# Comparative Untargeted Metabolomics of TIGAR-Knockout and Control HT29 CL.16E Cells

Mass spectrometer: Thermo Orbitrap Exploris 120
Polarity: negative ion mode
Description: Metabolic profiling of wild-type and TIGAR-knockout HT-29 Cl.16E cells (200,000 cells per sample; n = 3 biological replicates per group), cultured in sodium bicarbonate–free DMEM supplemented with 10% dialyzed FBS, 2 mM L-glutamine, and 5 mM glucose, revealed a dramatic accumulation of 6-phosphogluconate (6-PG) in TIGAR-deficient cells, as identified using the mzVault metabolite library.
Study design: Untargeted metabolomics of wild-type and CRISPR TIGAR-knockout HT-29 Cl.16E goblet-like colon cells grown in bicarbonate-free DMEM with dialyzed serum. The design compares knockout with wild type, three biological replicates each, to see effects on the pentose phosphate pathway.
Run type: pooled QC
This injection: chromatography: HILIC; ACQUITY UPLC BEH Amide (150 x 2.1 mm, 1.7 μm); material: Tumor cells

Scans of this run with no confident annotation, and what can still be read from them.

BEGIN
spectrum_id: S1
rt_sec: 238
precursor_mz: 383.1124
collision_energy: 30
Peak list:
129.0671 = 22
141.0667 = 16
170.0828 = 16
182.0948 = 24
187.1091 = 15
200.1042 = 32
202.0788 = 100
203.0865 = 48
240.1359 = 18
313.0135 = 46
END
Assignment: By mass alone: 141.0667 C6H9N2O2-, 129.0671 C5H9N2O2-.

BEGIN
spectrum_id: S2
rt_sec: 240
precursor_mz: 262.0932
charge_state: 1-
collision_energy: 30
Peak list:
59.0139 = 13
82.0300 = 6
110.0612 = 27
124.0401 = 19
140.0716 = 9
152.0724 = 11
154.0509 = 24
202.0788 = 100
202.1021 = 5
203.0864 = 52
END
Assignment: Ion C10H16NO7-, likely [M-H]- of C10H17NO7; structure open. Much of the strong signal is not assigned to this ion.

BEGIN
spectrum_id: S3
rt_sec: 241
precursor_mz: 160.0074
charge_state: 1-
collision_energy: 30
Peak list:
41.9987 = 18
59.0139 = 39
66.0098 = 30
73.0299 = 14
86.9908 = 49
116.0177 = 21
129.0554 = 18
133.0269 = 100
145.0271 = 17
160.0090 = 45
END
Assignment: Losses from the precursor: CO2 to 116.0177. By mass alone: 73.0299 C3H5O2-, 59.0139 C2H3O2-.

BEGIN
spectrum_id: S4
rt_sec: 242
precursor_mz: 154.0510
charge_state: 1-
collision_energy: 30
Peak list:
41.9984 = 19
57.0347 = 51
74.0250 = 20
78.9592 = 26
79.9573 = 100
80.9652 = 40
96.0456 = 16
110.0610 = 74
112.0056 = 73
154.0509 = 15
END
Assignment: Ion C7H8NO3-, likely [M-H]- of C7H9NO3; structure open.

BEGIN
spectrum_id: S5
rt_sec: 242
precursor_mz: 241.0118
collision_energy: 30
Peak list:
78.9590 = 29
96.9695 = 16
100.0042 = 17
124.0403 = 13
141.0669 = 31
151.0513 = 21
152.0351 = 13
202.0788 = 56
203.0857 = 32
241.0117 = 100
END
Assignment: Ion formula probably C6H10O8P-. Much of the strong signal is not assigned to this ion. The spectrum may be mixed.

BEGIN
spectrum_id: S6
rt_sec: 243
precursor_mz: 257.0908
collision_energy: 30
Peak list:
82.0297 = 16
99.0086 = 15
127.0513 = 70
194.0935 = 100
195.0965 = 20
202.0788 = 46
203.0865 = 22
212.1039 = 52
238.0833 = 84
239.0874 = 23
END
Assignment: By mass alone: 127.0513 C5H7N2O2-, 99.0086 C4H3O3-, 82.0297 C4H4NO-.

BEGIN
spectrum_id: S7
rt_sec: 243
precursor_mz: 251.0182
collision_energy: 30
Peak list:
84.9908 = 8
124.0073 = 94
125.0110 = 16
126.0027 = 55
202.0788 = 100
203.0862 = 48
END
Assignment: Ion formula probably C4H13N2O6S2-. What was isolated is the M+2 isotope of that ion.

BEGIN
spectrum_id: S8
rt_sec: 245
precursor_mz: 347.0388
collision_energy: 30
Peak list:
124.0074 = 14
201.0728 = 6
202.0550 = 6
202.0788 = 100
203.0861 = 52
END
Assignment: Candidate ion formulas, none certain: C20H11O4S- (score 0.12, explains 56%).
